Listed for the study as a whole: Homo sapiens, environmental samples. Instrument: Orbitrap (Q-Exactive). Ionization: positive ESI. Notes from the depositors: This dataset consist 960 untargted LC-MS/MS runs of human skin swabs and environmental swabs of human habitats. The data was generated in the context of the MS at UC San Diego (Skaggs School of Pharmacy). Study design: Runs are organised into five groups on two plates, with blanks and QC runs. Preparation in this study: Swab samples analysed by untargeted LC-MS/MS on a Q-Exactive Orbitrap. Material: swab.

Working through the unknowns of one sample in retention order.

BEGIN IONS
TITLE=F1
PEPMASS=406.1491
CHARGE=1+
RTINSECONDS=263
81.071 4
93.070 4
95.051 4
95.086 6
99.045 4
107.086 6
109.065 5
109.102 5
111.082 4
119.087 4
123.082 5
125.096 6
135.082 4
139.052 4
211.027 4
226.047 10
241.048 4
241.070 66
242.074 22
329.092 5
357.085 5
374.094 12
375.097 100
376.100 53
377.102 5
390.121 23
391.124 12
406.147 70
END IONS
Fragments with one fitting formula: 125.096 C8H13O+, 109.065 C7H9O+, 107.086 C8H11+, 95.086 C7H11+.

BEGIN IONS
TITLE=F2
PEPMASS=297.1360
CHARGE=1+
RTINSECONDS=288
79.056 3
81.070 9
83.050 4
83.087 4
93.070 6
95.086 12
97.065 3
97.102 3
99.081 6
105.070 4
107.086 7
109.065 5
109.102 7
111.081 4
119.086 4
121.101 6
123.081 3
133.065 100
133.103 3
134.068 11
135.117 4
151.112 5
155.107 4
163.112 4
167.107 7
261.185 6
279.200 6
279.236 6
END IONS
Ranked ion formulas (unconfirmed): C15H22ClN2O2+, score 0.12. Fragments with one fitting formula: 121.101 C9H13+, 109.102 C8H13+, 107.086 C8H11+, 99.081 C6H11O+, 95.086 C7H11+, 93.070 C7H9+, 81.070 C6H9+.

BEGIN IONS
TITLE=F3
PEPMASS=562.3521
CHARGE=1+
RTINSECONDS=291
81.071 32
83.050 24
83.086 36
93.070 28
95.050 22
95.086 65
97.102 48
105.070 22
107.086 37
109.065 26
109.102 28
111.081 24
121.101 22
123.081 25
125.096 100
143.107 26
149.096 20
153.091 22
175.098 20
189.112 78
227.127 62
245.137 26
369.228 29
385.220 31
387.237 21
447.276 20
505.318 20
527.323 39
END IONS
Fragments with one fitting formula: 149.096 C10H13O+, 125.096 C8H13O+, 121.101 C9H13+, 111.081 C7H11O+, 109.102 C8H13+, 109.065 C7H9O+, 107.086 C8H11+, 105.070 C8H9+, 97.102 C7H13+, 95.086 C7H11+, 95.050 C6H7O+, 93.070 C7H9+, 83.086 C6H11+, 83.050 C5H7O+, 81.071 C6H9+.

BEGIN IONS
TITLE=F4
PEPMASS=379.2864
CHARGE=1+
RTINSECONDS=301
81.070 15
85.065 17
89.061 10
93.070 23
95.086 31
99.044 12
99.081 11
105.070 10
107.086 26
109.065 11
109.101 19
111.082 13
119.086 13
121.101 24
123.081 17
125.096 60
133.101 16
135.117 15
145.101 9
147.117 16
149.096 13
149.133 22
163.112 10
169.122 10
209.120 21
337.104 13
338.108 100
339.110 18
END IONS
Fragments with one fitting formula: 163.112 C11H15O+, 149.133 C11H17+, 147.117 C11H15+, 145.101 C11H13+, 135.117 C10H15+, 133.101 C10H13+, 125.096 C8H13O+, 121.101 C9H13+, 119.086 C9H11+, 109.101 C8H13+, 109.065 C7H9O+, 107.086 C8H11+, 105.070 C8H9+, 99.081 C6H11O+, 99.044 C5H7O2+, 95.086 C7H11+, 93.070 C7H9+, 85.065 C5H9O+, 81.070 C6H9+.

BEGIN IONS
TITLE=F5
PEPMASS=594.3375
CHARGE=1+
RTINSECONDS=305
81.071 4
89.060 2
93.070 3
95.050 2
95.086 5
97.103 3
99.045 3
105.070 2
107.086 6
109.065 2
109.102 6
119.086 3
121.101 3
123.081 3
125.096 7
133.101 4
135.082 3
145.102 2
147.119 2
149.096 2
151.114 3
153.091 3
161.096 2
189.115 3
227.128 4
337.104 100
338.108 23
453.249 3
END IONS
Fragments with one fitting formula: 125.096 C8H13O+, 109.102 C8H13+, 107.086 C8H11+.

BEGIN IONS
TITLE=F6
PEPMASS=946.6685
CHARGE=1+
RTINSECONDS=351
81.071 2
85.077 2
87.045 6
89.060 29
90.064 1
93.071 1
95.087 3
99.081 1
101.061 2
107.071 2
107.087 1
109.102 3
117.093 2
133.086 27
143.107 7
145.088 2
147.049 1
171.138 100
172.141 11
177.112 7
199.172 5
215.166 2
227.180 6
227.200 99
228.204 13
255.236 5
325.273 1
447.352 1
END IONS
Fragments with one fitting formula: 143.107 C8H15O2+, 133.086 C6H13O3+, 89.060 C4H9O2+, 87.045 C4H7O2+.

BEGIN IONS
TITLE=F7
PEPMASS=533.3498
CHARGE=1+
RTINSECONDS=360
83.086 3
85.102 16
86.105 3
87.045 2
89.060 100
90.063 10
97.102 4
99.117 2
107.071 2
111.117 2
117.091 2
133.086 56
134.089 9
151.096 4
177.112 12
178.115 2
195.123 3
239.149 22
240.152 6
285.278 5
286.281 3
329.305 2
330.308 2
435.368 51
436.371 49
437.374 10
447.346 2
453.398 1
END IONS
Fragments with one fitting formula: 133.086 C6H13O3+, 89.060 C4H9O2+, 85.102 C6H13+.
